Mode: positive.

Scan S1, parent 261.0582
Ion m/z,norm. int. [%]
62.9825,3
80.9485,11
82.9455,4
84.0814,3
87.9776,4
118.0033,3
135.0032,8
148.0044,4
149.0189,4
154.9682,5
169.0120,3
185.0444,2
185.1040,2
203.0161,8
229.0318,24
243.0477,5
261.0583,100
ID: Precursor loses H2O to 243.0477, CH4O to 229.0318. Elutes at 0.4 min.

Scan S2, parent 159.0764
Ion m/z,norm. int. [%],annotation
70.0659,100,C4H8N+ (C2H3NO3 lost)
86.0607,4,C4H8NO+ (C2H3NO2 lost)
113.0713,63,C5H9N2O+ (CH2O2 lost)
114.0553,17,C5H8NO2+ (CH3NO lost)
115.0869,9,C5H11N2O+ (CO2 lost)
116.0709,3,
159.0765,22,C6H11N2O3+ precursor
ID: C6H11N2O3+; most likely C6H10N2O3 as [M+H]+. No structure assigned. Likely class: Carboxylic acids and derivatives. Elutes at 0.4 min.
Chance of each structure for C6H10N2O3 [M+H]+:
- NC(CCCN=C=O)C(=O)O (in silico) 9%
- 2-oxo-1,3-diazepane-4-carboxylic acid, O=C1NCCCC(C(=O)O)N1 7%
- none of these 84%

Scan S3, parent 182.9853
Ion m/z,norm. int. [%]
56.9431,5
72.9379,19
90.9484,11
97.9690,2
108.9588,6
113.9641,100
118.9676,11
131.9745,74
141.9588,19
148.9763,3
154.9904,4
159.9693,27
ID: Likely inorganic or metal-containing ion. Elutes at 0.1 min.

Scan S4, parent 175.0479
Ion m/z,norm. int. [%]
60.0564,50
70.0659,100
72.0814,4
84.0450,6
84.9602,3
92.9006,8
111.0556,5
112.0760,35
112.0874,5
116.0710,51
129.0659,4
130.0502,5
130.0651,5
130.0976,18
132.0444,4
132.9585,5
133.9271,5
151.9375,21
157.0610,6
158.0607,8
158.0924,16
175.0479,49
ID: Composition C7H8N2NaO2+; not identified further. This ion alone may not settle the call. Elutes at 0.4 min.

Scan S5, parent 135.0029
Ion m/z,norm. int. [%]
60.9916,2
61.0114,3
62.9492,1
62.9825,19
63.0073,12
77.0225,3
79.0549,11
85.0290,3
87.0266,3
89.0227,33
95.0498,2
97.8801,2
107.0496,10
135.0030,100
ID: Unknown. Elutes at 0.4 min.

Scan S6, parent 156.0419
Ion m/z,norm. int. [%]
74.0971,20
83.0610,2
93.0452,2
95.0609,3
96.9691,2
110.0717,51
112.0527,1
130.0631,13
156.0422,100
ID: Unknown. Elutes at 0.3 min.

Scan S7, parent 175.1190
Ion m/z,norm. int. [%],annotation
60.0564,56,
70.0659,100,C4H8N+ (C2H7N3O2 lost)
72.0815,4,C4H10N+ (C2H5N3O2 lost)
83.0610,2,
84.0450,4,C4H6NO+ (C2H9N3O lost)
84.0813,3,
111.0557,4,
112.0761,24,
112.0873,7,C5H10N3+ (CH5NO2 lost)
115.0868,2,
116.0709,55,C5H10NO2+ (CH5N3 lost)
129.0660,3,
130.0501,4,
130.0976,19,C5H12N3O+ (CH3NO lost)
157.0607,4,
157.1083,3,
158.0925,16,C6H12N3O2+ (NH3 lost)
175.1191,57,C6H15N4O2+ precursor
ID: Tentatively Arginine, NC(N)=NCCCC(N)C(=O)O (C6H14N4O2, [M+H]+). Likely class: Carboxylic acids and derivatives. Elutes at 0.3 min.
Chance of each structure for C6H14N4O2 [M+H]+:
- Arginine, NC(N)=NCCCC(N)C(=O)O 68%
- none of these 32%

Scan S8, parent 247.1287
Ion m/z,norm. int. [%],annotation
55.0550,4,C4H7+ (C6H12N2O5 lost)
72.0815,100,C4H10N+ valine immonium
84.0450,44,C4H6NO+ (C6H13NO4 lost)
118.0866,79,C5H12NO2+ from *NC(C(=O)O)C(C)C
130.0501,19,C5H8NO3+ from *C(=O)CCC(N)C(=O)O
156.1022,6,C8H14NO2+ (C2H5NO3 lost)
184.0970,29,C9H14NO3+ (CH5NO2 lost)
230.1026,18,C10H16NO5+ (NH3 lost)
247.1287,14,C10H19N2O5+ precursor
ID: [M+H]+ of C10H18N2O5, probably gamma-glutamylvaline, CC(C)C(NC(=O)CCC(N)C(=O)O)C(=O)O. Likely class: Carboxylic acids and derivatives. Elutes at 0.5 min.
Chance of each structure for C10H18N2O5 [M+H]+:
- gamma-glutamylvaline, CC(C)C(NC(=O)CCC(N)C(=O)O)C(=O)O 71%
- 2-amino-5-[[(1S)-1-carboxybutyl]amino]-5-oxopentanoic acid, CCCC(NC(=O)CCC(N)C(=O)O)C(=O)O 4%
- none of these 25%

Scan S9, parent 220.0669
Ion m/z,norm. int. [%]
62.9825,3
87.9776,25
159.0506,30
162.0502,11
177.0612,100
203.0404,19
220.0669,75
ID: Precursor loses NH3 to 203.0404, HNCO to 177.0612. Elutes at 0.3 min.

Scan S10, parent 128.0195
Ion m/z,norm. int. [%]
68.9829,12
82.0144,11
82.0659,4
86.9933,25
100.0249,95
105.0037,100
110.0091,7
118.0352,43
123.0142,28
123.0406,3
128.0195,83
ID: Reads as magnesium adduct ion (MgC3H6NO3+). Elutes at 0.2 min.

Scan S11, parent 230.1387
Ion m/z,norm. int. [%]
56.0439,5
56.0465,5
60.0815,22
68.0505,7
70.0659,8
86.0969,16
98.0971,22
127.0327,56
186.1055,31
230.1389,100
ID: Ion formula probably C11H20NO4+. This scan alone may not settle the call. Elutes at 0.4 min.

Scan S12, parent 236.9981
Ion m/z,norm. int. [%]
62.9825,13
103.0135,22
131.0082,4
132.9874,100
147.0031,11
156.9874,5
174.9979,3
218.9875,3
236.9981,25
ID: Likely inorganic or metal-containing ion. This scan alone may not settle the call. Elutes at 0.4 min.

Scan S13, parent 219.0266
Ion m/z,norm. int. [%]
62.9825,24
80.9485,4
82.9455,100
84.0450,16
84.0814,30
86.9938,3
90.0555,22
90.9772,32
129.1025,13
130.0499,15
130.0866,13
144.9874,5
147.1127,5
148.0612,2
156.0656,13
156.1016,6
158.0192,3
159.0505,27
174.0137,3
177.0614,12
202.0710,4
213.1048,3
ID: Low-mass fragments fit 130.0499 C5H8NO3+, 90.0555 C3H8NO2+, 84.0450 C4H6NO+. Often a marker: 84.0450 (glutamate or glutamine fragment); isomers are possible. Elutes at 0.3 min.

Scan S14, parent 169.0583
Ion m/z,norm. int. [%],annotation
55.0299,2,
70.0406,8,
98.0354,14,
99.0195,2,
123.0554,4,
124.0142,2,
124.0374,7,C4H7NNaO2+ (CH3NO lost)
126.0301,34,
141.0408,100,
144.0402,4,
151.0479,83,C5H8N2NaO2+ (H2O lost)
152.0093,30,
152.0318,34,C5H7NNaO3+ (NH3 lost)
169.0591,12,C5H10N2NaO3+ precursor
ID: [M+Na]+ of C5H10N2O3, probably Glutamine, NC(=O)CCC(N)C(=O)O. Likely class: Carboxylic acids and derivatives. Elutes at 0.3 min.
Chance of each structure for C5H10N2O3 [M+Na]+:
- Glutamine, NC(=O)CCC(N)C(=O)O 85%
- none of these 15%

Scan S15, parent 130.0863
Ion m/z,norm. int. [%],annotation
56.0503,3,
84.0450,100,C4H6NO+ (C2H6O lost)
84.0814,78,C5H10N+ (CH2O2 lost)
85.0290,5,C4H5O2+ (C2H7N lost)
102.0554,3,
130.0864,27,C6H12NO2+ precursor
ID: Tentatively Pipecolic acid, O=C(O)C1CCCCN1 (C6H11NO2, [M+H]+). Likely class: Carboxylic acids and derivatives. Elutes at 0.3 min.
Chance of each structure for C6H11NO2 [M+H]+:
- Pipecolic acid, O=C(O)C1CCCCN1 70%
- none of these 30%

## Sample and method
Sample origin: Mus musculus
MS platform: Q Exactive
Method: C18 RP UHPLC, Q Exactive, positive mode
Extract: 80% methanol
Treatment: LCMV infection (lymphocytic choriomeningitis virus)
Material: blood serum
Dataset: Lab Serum Samples 11122019
